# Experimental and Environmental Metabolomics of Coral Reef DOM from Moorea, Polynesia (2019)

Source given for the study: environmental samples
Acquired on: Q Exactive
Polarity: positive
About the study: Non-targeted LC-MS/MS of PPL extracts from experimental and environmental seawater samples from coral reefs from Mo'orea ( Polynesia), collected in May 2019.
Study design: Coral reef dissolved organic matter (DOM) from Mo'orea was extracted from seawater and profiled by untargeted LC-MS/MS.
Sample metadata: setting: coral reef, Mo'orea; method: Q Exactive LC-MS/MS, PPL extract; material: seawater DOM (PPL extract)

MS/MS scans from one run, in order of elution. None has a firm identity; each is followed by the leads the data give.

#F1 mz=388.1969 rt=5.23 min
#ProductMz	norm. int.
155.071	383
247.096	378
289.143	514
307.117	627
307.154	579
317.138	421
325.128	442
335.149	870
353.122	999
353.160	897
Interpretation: The ion is C18H30NO8+. Estimated probability 1.00.
Fragment ions: m/z 155.071 C8H11O3+ | m/z 289.143 C17H21O4+ (CH9NO4 lost) | m/z 307.117 C16H19O6+ (C2H11NO2 lost) | m/z 307.154 C17H23O5+ (CH7NO3 lost) | m/z 317.138 C18H21O5+ (H9NO3 lost) | m/z 325.128 C16H21O7+ (C2H9NO lost) | m/z 335.149 C18H23O6+ (2 H2O + NH3 lost) | m/z 353.160 C18H25O7+ (H2O + NH3 lost)

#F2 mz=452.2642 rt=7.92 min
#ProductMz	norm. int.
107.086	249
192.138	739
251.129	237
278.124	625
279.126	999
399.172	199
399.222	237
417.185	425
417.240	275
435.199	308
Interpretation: The ion is C24H38NO7+. Estimated probability 0.91.
Fragment ions: m/z 107.086 C8H11+ | m/z 192.138 C12H18NO+ | m/z 251.129 C14H19O4+ | m/z 278.124 C11H20NO7+ (C13H18 lost)

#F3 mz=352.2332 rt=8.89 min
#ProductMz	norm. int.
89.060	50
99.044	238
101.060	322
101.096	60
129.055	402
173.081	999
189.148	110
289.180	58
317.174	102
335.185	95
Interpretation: Tentatively 6-[2-[2-(2-butoxyethoxy)ethoxy]ethoxy]-6-oxohexanoic acid, CCCCOCCOCCOCCOC(=O)CCCCC(=O)O or a related isomer (C16H30O7, [M+NH4]+). Estimated probability 0.51.
Structure candidates for C16H30O7 [M+NH4]+, most likely first: 6-[2-[2-(2-butoxyethoxy)ethoxy]ethoxy]-6-oxohexanoic acid, CCCCOCCOCCOCCOC(=O)CCCCC(=O)O 0.33 | something else 0.67
Fragment ions: m/z 89.060 C4H9O2+ | m/z 99.044 C5H7O2+ | m/z 101.060 C5H9O2+ | m/z 101.096 C6H13O+ | m/z 129.055 C6H9O3+ | m/z 173.081 C8H13O4+ (C8H21NO3 lost) | m/z 189.148 C10H21O3+ (C6H13NO4 lost)

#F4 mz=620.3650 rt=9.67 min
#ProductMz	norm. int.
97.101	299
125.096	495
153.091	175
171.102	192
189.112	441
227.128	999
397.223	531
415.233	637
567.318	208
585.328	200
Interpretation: Best ion formula, uncertain: C30H54NO12+.
Fragment ions: m/z 97.101 C7H13+ | m/z 125.096 C8H13O+ | m/z 153.091 C9H13O2+ | m/z 171.102 C9H15O3+ | m/z 189.112 C9H17O4+ | m/z 227.128 C12H19O4+ | m/z 397.223 C21H33O7+ | m/z 415.233 C21H35O8+ | m/z 567.318 C30H47O10+ (2 H2O + NH3 lost) | m/z 585.328 C30H49O11+ (H2O + NH3 lost)

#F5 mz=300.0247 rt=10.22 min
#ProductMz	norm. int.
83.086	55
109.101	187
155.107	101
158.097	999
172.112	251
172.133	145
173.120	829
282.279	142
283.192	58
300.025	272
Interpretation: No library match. No confident formula. Low-mass fragments fit 83.086 C6H11+.

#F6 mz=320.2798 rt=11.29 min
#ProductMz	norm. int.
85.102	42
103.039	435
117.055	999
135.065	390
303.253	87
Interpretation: Tentatively methyl 2-(2-dodecoxyethoxy)acetate, CCCCCCCCCCCCOCCOCC(=O)OC or a related isomer (C17H34O4, [M+NH4]+). Estimated probability 0.50.
Structure candidates for C17H34O4 [M+NH4]+, most likely first: methyl 2-(2-dodecoxyethoxy)acetate, CCCCCCCCCCCCOCCOCC(=O)OC 0.42 | something else 0.58
Fragment ions: m/z 85.102 C6H13+ | m/z 103.039 C4H7O3+ | m/z 117.055 C5H9O3+ | m/z 135.065 C5H11O4+ (C12H27N lost) | m/z 303.253 C17H35O4+ (NH3 lost)

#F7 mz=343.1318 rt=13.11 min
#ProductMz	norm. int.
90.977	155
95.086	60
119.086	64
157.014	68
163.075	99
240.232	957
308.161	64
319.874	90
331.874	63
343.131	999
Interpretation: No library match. No confident formula. Low-mass fragments fit 157.014 C6H5O5+, 119.086 C9H11+, 95.086 C7H11+.
